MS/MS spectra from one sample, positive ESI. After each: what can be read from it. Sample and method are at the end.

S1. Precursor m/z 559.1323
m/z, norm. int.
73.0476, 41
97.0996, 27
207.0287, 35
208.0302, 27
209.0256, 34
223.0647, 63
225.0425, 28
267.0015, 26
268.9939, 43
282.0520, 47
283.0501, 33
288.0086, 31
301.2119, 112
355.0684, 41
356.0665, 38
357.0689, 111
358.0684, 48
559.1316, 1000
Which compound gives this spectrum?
Likely siloxane background ion. A better scan would help confirm this. (p = 0.93). It comes off at 8.2 min.

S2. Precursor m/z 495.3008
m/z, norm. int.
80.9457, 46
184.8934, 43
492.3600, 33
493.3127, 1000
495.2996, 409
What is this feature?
Tentative composition C33H39N2O2+. A better scan would help confirm this. Much of the strong signal is not assigned to this ion. It comes off at 9.0 min.

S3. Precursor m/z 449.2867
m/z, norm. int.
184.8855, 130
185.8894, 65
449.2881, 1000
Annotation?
Tentative composition C24H42NaO6+. This ion alone may not settle the call. It comes off at 9.2 min.

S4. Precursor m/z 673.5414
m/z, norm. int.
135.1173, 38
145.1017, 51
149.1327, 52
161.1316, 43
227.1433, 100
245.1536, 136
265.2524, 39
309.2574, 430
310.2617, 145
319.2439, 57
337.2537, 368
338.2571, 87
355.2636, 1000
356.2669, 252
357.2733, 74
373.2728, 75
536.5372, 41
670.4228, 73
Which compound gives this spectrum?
C42H73O6+; most likely C42H72O6 as [M+H]+. No structure assigned. It comes off at 9.3 min.

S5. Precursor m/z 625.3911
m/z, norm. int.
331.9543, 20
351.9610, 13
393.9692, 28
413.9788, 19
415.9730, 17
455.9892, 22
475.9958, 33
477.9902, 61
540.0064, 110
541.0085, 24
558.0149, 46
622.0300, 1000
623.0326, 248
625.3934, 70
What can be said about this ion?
Ion formula C32H58NaO10+; adduct and structure open. This ion alone may not settle the call. Much of the strong signal is not assigned to this ion. It comes off at 9.3 min.

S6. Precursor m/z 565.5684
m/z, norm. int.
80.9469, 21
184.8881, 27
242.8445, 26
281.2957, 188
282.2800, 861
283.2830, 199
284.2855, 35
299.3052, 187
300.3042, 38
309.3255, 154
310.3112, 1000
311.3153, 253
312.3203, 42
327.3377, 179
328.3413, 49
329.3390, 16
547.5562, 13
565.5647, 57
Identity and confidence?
Tentative composition C36H73N2O2+. This spectrum alone may not be enough to confirm it. It comes off at 9.4 min.

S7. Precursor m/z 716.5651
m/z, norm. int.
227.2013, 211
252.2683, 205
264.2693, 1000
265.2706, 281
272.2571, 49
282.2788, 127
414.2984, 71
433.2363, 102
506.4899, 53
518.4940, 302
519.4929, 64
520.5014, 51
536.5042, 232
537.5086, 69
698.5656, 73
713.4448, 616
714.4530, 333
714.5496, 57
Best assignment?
Tentative composition C40H78NO9+. It comes off at 9.5 min.

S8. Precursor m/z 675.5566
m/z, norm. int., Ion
135.1172, 58, C10H15+
147.1159, 38, 
149.1320, 61, C11H17+
163.1473, 51, C12H19+
195.1390, 48, 
215.1790, 75, C16H23+
221.1528, 40, 
247.1684, 59, C16H23O2+
247.2428, 53, 
261.1859, 88, 
265.2527, 65, 
283.2637, 82, 
311.2758, 68, 
321.2596, 56, 
339.2695, 119, 
340.2717, 39, 
357.2784, 1000, C24H37O2+
358.2822, 261, 
Identity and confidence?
Tentative composition C42H75O6+. A better scan would help confirm this. (p = 0.82). It comes off at 9.6 min.

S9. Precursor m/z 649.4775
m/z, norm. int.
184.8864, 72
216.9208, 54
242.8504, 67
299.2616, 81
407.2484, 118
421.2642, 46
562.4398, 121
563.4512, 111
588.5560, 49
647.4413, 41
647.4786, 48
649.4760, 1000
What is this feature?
Ion formula C35H66N2NaO7+; adduct and structure open. A better scan would help confirm this. It comes off at 9.6 min.

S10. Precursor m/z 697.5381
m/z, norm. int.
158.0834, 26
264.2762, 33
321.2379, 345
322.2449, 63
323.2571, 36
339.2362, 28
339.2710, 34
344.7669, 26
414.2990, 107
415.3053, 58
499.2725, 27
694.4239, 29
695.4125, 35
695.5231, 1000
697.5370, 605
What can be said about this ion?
Tentative composition C42H74NaO6+. It comes off at 9.6 min.

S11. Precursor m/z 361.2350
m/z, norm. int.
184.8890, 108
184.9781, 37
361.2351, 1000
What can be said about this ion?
Tentative composition C20H34NaO4+. A better scan would help confirm this. It comes off at 9.6 min.

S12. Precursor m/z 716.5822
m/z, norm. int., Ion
76.0392, 59, C2H6NO2+
135.1151, 52, 
158.0811, 45, C7H12NO3+
163.1486, 51, C12H19+
177.1269, 44, C12H17O+
213.1638, 48, C16H21+
241.1932, 41, 
283.2630, 63, C18H35O2+
323.2745, 272, 
324.2765, 98, 
341.2836, 406, C24H37O+
342.2863, 114, 
416.3157, 1000, C26H42NO3+
417.3198, 355, 
418.3211, 58, 
433.2282, 64, 
713.4444, 443, 
714.4485, 284, 
Best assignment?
Tentative composition C44H78NO6+. (p = 0.64). It comes off at 9.6 min.
Structure candidates for C44H77NO6 [M+H]+, most likely first: 0.18 CCCCCCC(O)CCCCCCCCCCC(=O)OC1CCC2(C)C(CCC3C2CCC2(C)C(C(C)CCC(=O)NCC(=O)O)CCC32)C1 (in silico); 0.82 none of these

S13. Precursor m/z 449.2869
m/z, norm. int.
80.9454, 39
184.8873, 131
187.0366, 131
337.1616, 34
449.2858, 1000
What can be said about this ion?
Tentative composition C24H42NaO6+. This ion alone may not settle the call. It comes off at 9.7 min.

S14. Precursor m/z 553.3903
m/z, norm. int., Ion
80.9482, 19, 
184.8875, 18, 
250.2545, 24, 
262.2514, 71, 
263.1975, 49, C15H28NaO2+
263.2544, 15, 
264.1995, 19, 
280.2665, 27, 
282.2774, 16, 
284.8133, 16, 
285.0074, 16, 
299.2587, 14, 
313.1814, 1000, C17H29O3S+
314.1837, 163, 
315.1790, 78, 
550.6265, 201, 
551.6326, 74, 
553.3886, 443, C30H58NaO5S+ precursor
Which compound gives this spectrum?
Tentative composition C30H58NaO5S+. (p = 0.71). It comes off at 9.8 min.
Structure candidates for C30H58O5S [M+Na]+, most likely first: 0.37 Didodecyl 3,3'-sulphinylbispropionate, CCCCCCCCCCCCOC(=O)CC[S+]([O-])CCC(=O)OCCCCCCCCCCCC; 0.63 none of these

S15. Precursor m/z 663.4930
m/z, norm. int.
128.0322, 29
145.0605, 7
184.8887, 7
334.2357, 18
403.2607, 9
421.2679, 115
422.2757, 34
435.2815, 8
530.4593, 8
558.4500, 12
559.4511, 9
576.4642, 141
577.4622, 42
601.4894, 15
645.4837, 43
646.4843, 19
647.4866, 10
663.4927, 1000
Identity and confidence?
Ion formula C36H68N2NaO7+; adduct and structure open. A better scan would help confirm this. It comes off at 9.8 min.

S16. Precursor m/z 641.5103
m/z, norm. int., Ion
97.1010, 72, C7H13+
106.0486, 178, C3H8NO3+
145.0604, 473, C5H9N2O3+
163.0717, 63, C5H11N2O4+
237.2214, 1000, C16H29O+
238.2247, 212, 
266.2488, 461, 
284.2608, 63, 
294.2417, 596, C18H32NO2+
295.2453, 124, 
308.2620, 78, 
312.2557, 195, C21H32N2+•
313.2531, 80, 
330.2582, 76, 
355.0740, 61, 
381.2752, 395, 
382.2810, 115, 
399.2874, 164, 
What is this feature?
C36H69N2O7+; most likely C36H68N2O7 as [M+H]+. No structure assigned. Likely class: Carboxylic acids and derivatives. (p = 0.99). It comes off at 9.8 min.
Structure candidates for C36H68N2O7 [M+H]+, most likely first: 0.21 Topostin D (D640), CCCCCCCCCCCCCC(CC(=O)NCC(=O)NC(CO)C(=O)O)OC(=O)CCCCCCCCCCCC(C)C; 0.20 CC(C)CCCCCCCCCCCC(=O)OC(CCCCCCCCCCC(C)C)CC(=O)NCC(=O)NC(CO)C(=O)O; 0.13 NAGlySer 15:0/16:0, CCCCCCCCCCCCCCC(=O)OC(CCCCCCCC)CCCCCCC(=O)NCC(=O)NC(CO)C(=O)O; 0.46 none of these

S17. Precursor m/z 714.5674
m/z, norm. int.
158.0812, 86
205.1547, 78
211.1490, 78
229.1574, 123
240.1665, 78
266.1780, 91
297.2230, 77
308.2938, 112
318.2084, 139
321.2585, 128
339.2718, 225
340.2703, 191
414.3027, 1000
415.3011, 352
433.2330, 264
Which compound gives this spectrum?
Tentative composition C44H76NO6+. A better scan would help confirm this. It comes off at 9.9 min.

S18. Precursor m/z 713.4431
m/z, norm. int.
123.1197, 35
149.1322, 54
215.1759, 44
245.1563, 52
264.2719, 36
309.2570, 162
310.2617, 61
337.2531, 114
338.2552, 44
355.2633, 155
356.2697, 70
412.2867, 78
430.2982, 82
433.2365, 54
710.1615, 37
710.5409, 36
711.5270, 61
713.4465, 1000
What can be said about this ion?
Tentative composition C36H66NaO12+. This ion alone may not settle the call. It comes off at 9.9 min.

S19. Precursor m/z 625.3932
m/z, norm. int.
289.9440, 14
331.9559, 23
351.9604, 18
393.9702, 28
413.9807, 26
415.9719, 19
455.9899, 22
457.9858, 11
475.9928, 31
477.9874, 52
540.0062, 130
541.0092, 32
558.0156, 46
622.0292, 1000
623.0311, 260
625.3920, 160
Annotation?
Tentative composition C32H58NaO10+. This ion alone may not settle the call. Much of the strong signal is not assigned to this ion. It comes off at 10.0 min.

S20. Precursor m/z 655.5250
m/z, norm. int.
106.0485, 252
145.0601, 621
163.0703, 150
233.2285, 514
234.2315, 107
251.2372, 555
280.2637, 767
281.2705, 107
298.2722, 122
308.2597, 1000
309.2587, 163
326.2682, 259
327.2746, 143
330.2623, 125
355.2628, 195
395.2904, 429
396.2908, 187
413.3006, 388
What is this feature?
C37H71N2O7+; most likely C37H70N2O7 as [M+H]+. No structure assigned. It comes off at 10.0 min.

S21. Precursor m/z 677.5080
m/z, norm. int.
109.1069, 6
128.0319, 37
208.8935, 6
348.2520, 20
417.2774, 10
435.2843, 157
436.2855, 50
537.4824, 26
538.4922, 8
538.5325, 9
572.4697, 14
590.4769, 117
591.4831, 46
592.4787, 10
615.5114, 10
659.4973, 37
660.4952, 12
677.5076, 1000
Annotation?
C37H70N2NaO7+; most likely C37H70N2O7 as [M+Na]+. No structure assigned. It comes off at 10.0 min.

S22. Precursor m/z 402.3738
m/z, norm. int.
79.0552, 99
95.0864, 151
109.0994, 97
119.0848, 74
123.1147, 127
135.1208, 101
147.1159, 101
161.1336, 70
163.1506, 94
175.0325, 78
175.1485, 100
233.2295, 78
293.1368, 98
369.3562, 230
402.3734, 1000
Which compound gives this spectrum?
Ion formula C27H48NO+; adduct and structure open. A better scan would help confirm this. It comes off at 10.1 min.

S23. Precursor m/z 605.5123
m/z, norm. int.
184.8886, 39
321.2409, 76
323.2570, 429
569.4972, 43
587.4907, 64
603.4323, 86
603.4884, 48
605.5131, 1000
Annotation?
Candidate ion formulas, none certain: C38H69O5+ (44% of fragment height). It comes off at 10.2 min.

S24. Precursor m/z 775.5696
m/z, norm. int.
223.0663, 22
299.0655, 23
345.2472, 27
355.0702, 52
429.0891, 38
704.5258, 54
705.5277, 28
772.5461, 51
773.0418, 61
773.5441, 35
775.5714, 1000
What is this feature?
Tentative composition C44H80NaO9+. This ion alone may not settle the call. It comes off at 10.4 min.

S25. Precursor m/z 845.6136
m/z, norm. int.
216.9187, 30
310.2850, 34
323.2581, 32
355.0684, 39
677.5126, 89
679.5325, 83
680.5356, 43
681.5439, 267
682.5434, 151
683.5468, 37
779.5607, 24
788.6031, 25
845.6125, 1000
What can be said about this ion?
Tentative composition C48H86NaO10+. This ion alone may not settle the call. It comes off at 10.4 min.

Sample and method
Organism or sample type: Homo sapiens
Mass spectrometer: maXis
Preparation in this study: Feces extracted in 50% MeOH with sulfamethazine, diluted 10x, C18 reversed-phase UHPLC on a Bruker maXis Impact QTOF.
Run details: method: C18 RP-UHPLC, Bruker maXis Impact; extract: 50% methanol; treatment: with buffer; material: feces; clinical group: HIV infection with opioid and methamphetamine addiction
Data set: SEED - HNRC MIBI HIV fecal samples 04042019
Keywords: CMI, SEED, HIV, fecal, Human
